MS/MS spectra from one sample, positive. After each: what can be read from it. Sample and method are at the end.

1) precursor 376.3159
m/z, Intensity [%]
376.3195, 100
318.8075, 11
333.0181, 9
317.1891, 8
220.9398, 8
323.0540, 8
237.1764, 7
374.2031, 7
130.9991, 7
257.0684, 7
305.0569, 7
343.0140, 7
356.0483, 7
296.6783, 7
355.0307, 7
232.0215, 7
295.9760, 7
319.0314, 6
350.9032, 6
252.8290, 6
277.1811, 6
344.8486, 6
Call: Tentative composition C22H43NNaO2+. Another ion of the same compound would help confirm this. tR 8.0 min.

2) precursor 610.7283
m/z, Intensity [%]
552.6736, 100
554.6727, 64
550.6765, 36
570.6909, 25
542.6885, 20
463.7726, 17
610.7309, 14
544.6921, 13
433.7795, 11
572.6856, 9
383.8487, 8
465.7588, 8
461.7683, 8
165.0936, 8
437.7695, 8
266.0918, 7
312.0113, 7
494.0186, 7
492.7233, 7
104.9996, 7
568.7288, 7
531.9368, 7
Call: Reads as inorganic or metal-containing ion. A better scan would help confirm this. tR 3.9 min.

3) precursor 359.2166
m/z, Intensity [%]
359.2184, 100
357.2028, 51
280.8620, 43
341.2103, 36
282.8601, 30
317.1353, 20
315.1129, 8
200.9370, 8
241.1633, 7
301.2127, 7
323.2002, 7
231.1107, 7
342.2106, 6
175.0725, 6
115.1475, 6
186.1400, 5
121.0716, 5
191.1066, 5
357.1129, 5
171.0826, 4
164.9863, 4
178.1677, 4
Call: Tentative composition C20H32NaO4+. Another ion of the same compound would help confirm this. tR 3.4 min.

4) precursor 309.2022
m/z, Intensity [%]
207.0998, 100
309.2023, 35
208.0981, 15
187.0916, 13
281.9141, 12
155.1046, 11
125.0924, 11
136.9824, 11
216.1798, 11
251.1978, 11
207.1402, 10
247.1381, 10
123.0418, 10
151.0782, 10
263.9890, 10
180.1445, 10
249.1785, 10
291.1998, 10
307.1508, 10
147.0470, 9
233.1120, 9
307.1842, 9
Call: C16H30NaO4+; most likely C16H30O4 as [M+Na]+. No structure assigned. A better scan would help confirm this. tR 4.9 min.
Peaks:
- 309.2023 precursor
- 207.1402 C13H19O2+
- 207.0998 C10H16NaO3+
- 155.1046 C7H16NaO2+
- 125.0924 C6H14NaO+
- 123.0418 C5H8NaO2+

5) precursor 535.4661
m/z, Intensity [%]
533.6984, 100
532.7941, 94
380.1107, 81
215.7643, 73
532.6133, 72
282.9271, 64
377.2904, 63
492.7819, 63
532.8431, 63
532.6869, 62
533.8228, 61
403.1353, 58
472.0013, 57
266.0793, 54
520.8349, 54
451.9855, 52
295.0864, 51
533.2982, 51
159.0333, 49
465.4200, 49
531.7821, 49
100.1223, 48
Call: Tentative composition C32H64NaO4+. Another ion of the same compound would help confirm this. tR 11.9 min.

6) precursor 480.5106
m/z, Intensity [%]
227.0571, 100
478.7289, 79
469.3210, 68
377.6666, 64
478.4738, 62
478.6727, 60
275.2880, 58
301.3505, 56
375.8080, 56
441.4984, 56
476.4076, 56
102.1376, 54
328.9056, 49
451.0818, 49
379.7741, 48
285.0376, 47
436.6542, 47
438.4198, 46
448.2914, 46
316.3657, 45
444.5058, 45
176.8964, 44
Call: Tentative composition C32H66NO+. A better scan would help confirm this. tR 12.0 min.

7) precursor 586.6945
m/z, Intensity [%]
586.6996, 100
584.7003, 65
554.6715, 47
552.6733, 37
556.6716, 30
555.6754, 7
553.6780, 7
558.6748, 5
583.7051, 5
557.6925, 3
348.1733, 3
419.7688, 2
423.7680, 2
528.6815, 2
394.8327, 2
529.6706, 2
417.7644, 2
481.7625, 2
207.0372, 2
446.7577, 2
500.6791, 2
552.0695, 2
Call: Reads as inorganic or metal-containing ion. tR 4.4 min.

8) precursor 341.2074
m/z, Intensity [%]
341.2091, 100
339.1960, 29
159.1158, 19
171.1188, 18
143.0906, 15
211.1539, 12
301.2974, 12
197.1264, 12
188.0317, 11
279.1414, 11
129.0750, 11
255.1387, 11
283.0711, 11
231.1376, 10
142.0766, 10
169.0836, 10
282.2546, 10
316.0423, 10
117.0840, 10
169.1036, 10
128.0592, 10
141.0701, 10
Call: Tentative composition C20H30NaO3+. Another ion of the same compound would help confirm this. tR 5.8 min.

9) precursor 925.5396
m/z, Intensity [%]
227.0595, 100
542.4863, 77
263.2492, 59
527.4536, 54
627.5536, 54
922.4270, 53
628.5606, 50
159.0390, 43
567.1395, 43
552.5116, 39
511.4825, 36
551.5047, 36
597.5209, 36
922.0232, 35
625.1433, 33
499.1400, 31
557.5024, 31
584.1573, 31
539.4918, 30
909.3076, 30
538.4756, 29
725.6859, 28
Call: Tentative composition C55H74N4NaO7+. Another ion of the same compound would help confirm this. tR 12.1 min.

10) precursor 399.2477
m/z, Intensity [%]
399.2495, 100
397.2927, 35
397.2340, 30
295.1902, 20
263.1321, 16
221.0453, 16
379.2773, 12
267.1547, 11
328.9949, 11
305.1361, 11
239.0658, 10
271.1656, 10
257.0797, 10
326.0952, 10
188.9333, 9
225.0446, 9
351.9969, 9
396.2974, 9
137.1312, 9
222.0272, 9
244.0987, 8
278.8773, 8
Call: Tentative composition C18H40O7P+. A better scan would help confirm this. tR 6.1 min.

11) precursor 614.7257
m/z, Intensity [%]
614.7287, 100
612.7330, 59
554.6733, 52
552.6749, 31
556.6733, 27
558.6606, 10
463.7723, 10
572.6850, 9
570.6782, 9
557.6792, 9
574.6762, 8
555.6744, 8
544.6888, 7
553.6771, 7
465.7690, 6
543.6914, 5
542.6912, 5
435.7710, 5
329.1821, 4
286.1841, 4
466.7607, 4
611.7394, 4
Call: Reads as inorganic or metal-containing ion. tR 3.9 min.

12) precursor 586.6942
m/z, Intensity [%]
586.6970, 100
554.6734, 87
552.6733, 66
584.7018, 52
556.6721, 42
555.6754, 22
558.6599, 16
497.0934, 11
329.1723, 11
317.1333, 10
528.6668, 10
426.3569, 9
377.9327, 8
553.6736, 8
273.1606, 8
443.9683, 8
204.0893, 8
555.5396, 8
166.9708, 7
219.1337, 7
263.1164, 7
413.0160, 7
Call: Reads as inorganic or metal-containing ion. A better scan would help confirm this. tR 3.4 min.

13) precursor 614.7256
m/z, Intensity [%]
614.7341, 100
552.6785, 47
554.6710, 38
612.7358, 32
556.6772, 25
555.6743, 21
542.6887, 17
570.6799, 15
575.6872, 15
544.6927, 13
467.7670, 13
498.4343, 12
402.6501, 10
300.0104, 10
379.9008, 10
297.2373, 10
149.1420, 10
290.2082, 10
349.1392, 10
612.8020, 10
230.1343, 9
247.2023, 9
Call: Reads as inorganic or metal-containing ion. A better scan would help confirm this. tR 6.1 min.

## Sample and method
Source: Cyanobacteria
Mass spectrometer: maXis
Study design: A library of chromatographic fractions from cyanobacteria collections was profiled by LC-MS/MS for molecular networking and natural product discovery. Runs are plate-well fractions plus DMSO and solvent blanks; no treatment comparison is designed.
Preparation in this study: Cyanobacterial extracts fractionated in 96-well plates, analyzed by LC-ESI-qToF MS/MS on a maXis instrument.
Run details: method: LC-ESI-qToF MS/MS, maXis
Study: Cyanobacteria
Accession: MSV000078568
